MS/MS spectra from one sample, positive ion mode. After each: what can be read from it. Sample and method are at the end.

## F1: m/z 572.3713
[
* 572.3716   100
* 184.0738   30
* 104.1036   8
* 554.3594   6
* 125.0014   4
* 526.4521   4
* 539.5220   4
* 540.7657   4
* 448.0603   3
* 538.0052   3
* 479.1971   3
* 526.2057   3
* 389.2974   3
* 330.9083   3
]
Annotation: Likely formula C30H54NO7P ([M+H]+, ion C30H55NO7P+). Eluted at 288 s.

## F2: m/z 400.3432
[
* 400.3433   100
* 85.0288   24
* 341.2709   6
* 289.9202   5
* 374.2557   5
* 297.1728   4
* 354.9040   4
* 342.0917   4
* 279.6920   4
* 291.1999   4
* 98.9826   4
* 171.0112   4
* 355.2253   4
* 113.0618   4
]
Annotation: Ion formula probably C23H46NO4+. Eluted at 290 s.

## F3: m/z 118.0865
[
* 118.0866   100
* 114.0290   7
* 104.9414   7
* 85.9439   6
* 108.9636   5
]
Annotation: Ion formula probably C5H12NO2+. Eluted at 337 s.

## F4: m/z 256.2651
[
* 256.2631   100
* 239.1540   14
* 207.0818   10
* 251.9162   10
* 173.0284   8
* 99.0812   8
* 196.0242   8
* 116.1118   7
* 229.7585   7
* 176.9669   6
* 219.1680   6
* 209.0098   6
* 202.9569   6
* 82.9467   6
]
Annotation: Ion formula probably C16H34NO+. This scan alone may not settle the call. Eluted at 389 s.

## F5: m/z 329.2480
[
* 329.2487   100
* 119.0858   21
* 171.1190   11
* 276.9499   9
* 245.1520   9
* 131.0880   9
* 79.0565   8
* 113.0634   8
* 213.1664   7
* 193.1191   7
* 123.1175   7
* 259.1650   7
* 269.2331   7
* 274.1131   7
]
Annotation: Ion formula probably C22H33O2+. Eluted at 412 s.

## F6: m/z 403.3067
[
* 171.1384   100 <C10H19O2+>
* 299.8035   13
* 172.1461   13
* 206.9202   11
* 387.8662   10
* 117.0717   10
* 382.8221   10
* 362.2875   9
* 316.2294   8
* 325.9500   8
* 123.0429   7 <C7H7O2+>
* 278.0362   7
* 338.8870   7
* 257.1514   7
]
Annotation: Tentatively Triethylene glycol bis(2-ethylhexanoate), CCCCC(CC)C(=O)OCCOCCOCCOC(=O)C(CC)CCCC or a related isomer (C22H42O6, [M+H]+). Confidence 0.51. Eluted at 440 s.
Structure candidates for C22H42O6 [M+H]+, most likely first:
- Triethylene glycol bis(2-ethylhexanoate), CCCCC(CC)C(=O)OCCOCCOCCOC(=O)C(CC)CCCC (0.25)
- none of these (0.75)

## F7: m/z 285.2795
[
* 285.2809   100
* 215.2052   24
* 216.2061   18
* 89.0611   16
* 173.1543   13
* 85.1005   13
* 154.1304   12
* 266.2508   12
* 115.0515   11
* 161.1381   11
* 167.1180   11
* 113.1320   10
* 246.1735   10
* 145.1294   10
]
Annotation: Formula: undetermined. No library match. Eluted at 541 s.

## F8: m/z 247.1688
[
* 124.0879   100
* 247.1708   27 <C16H23O2+ precursor>
* 203.1394   14
* 221.1523   11 <C14H21O2+ (loss of C2H2)>
* 176.0876   9
* 216.9397   9
* 206.1452   8
* 125.0815   8
* 189.1222   8
* 152.0566   7
* 240.8829   7
* 107.9686   6
* 209.0164   6
* 186.9457   4
]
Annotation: Ion formula probably C16H23O2+. This scan alone may not settle the call. Confidence 0.83. Eluted at 546 s.

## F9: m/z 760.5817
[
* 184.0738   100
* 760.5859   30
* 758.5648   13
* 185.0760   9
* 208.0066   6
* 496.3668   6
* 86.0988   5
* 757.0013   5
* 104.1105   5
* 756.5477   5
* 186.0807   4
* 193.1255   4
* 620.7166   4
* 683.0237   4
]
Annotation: Probably PC 34:1, C42H82NO8P, as [M+H]+. Confidence 0.75. Eluted at 560 s.

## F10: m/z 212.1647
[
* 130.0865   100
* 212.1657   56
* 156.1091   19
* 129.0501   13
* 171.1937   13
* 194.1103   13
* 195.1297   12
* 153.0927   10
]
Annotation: Ranked ion formulas (unconfirmed): C12H22NO2+ (31% of fragment height). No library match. Eluted at 651 s.

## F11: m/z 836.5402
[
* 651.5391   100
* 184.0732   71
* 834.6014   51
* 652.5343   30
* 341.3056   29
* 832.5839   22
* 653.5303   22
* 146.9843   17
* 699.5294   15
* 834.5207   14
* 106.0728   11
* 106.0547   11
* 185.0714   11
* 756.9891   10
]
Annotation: Ion formula probably C46H79NO10P+. Eluted at 656 s.

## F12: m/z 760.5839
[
* 184.0737   100 <C5H15NO4P+>
* 760.5838   71 <C42H83NO8P+ precursor>
* 623.5010   17
* 756.9947   8
* 757.5582   7
* 185.0787   5
* 624.5052   4
* 757.5038   3
* 125.0014   3
]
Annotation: Likely formula C42H82NO8P ([M+H]+, ion C42H83NO8P+). Class: Glycerophospholipids. Confidence 0.92. Eluted at 665 s.

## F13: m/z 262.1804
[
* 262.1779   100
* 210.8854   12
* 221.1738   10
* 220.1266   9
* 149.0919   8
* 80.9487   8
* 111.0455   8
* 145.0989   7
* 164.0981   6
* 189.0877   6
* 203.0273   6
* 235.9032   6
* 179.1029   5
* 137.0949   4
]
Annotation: Ion formula probably C16H24NO2+. Eluted at 675 s.

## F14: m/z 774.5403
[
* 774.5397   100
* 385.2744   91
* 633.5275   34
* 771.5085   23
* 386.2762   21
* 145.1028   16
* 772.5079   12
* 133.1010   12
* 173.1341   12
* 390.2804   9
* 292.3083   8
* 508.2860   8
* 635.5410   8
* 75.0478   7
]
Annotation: Ion formula C45H77NO7P+; adduct and structure open. Eluted at 689 s.

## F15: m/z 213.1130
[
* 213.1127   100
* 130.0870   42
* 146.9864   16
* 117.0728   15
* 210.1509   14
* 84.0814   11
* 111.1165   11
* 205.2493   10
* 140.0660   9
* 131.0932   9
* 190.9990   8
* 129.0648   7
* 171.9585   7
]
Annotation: Formula: undetermined. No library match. Eluted at 695 s.

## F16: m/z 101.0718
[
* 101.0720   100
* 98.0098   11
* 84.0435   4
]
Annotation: Likely formula C4H8N2O ([M+H]+, ion C4H9N2O+). Eluted at 703 s.

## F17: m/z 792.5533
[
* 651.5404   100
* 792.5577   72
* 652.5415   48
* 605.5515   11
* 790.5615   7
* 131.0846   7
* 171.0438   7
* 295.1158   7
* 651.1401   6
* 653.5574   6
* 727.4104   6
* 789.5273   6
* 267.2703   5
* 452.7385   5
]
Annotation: Ion formula C45H79NO8P+; adduct and structure open. Eluted at 739 s.

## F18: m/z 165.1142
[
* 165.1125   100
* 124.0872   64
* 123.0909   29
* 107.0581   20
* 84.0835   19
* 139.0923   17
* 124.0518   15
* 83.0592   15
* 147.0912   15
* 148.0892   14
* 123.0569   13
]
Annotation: Ion formula probably C8H13N4+. This scan alone may not settle the call. Eluted at 779 s.

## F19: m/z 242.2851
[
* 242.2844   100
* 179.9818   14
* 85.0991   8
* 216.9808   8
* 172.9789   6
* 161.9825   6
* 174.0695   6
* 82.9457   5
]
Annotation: Ion formula probably C16H36N+. Eluted at 814 s.

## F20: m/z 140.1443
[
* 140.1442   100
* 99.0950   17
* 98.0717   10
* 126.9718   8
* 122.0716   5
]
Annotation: Ion formula probably C9H18N+. This scan alone may not settle the call. Eluted at 879 s.

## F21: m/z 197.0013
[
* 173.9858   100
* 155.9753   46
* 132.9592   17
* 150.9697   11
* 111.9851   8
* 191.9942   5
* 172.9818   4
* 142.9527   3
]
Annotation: Reads as inorganic or metal-containing ion. Confidence 0.80. Eluted at 892 s.

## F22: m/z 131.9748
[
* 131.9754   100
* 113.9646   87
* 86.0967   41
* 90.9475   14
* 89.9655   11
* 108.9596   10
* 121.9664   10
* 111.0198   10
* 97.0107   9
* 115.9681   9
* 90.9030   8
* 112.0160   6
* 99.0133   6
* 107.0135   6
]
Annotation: Reads as inorganic or metal-containing ion. Confidence 0.80. Eluted at 893 s.

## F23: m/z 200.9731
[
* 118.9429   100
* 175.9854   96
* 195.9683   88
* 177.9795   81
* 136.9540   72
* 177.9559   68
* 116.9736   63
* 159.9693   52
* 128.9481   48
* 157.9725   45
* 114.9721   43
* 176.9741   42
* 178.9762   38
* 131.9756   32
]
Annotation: Reads as inorganic or metal-containing ion. Confidence 0.80. Eluted at 897 s.

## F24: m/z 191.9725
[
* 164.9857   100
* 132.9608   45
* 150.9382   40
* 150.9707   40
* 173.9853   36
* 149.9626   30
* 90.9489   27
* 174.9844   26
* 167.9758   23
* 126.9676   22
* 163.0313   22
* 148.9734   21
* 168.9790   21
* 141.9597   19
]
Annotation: Precursor loses C2H2O to 149.9626. Formula: undetermined. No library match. Eluted at 897 s.

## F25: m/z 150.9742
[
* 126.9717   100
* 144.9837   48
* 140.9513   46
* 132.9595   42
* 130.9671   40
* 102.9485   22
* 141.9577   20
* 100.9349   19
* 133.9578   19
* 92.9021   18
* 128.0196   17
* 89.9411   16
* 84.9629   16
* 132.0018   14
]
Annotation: Precursor loses HF to 130.9671. Formula: undetermined. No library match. Eluted at 898 s.

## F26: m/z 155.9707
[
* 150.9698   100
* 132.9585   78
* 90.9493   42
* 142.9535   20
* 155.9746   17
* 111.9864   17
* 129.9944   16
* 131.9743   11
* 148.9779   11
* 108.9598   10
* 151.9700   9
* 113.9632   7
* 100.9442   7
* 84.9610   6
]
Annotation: Reads as inorganic or metal-containing ion. Confidence 0.80. Eluted at 899 s.

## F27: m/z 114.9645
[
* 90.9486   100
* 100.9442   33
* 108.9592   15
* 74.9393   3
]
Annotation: Reads as inorganic or metal-containing ion. Confidence 0.80. Eluted at 901 s.

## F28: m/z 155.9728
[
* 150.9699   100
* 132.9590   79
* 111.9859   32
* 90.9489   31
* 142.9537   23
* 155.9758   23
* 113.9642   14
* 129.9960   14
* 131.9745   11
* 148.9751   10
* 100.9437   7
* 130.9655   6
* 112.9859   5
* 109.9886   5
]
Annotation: Reads as inorganic or metal-containing ion. Confidence 0.80. Eluted at 901 s.

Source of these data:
Organism: Mus musculus
Mass spectrometer: Bruker impact HD (Q-TOF)
Study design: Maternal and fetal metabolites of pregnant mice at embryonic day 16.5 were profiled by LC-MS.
Time: embryonic day 16.5
Data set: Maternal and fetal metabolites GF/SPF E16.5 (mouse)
Tags: Fetomaternal, Germ-Free, Pregnancy, Microbiome
Repository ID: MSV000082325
